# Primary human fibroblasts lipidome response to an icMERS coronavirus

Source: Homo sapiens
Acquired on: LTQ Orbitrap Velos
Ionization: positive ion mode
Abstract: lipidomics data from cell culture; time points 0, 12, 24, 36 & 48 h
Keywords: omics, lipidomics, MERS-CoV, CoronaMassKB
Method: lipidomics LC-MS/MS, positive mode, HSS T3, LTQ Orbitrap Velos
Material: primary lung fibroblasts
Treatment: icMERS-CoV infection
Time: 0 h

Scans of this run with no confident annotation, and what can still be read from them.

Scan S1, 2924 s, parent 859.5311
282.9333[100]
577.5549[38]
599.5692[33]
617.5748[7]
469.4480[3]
Ion formula probably C43H81NaO13P+. This scan alone may not settle the call. Much of the strong signal is not assigned to this ion.

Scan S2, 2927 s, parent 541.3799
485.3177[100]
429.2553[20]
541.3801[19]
Ion formula probably C34H54O3P+. Estimated probability 0.52.
Annotated peaks: 429.2553 = C26H38O3P+ | 485.3177 = C30H46O3P+ loss of C4H8 | 541.3801 = C34H54O3P+ precursor

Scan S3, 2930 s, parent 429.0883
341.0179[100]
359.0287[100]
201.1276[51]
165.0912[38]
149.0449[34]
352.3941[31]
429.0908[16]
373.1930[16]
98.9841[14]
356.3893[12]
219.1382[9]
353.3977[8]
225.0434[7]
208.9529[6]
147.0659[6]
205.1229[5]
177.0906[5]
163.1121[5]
Likely siloxane background ion. Estimated probability 0.95.

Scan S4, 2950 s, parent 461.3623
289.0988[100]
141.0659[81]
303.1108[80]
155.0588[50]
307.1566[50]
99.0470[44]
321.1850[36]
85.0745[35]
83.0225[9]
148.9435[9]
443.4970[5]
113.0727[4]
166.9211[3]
Ion formula C29H49O4+; adduct and structure open. This scan alone may not settle the call. Much of the strong signal is not assigned to this ion.

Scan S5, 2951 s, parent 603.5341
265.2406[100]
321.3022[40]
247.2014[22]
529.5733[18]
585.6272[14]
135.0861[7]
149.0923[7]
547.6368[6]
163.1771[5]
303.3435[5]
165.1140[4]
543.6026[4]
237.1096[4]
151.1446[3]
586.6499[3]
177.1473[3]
Ion formula probably C39H71O4+. Much of the strong signal is not assigned to this ion.

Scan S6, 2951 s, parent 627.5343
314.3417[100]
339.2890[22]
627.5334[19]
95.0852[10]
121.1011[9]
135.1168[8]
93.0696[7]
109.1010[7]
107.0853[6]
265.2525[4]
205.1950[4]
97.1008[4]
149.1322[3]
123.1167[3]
Ion formula probably C41H71O4+. Much of the strong signal is not assigned to this ion.

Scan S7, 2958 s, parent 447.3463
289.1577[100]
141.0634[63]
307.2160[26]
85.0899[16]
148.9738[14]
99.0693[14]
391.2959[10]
Ion formula probably C28H47O4+. This scan alone may not settle the call. Much of the strong signal is not assigned to this ion.

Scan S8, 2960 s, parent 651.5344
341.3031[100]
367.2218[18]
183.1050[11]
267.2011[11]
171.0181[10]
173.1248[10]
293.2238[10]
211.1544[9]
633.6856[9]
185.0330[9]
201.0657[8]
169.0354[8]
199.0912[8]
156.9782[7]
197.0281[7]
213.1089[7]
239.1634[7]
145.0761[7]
Ion formula C43H71O4+; adduct and structure open. This scan alone may not settle the call.
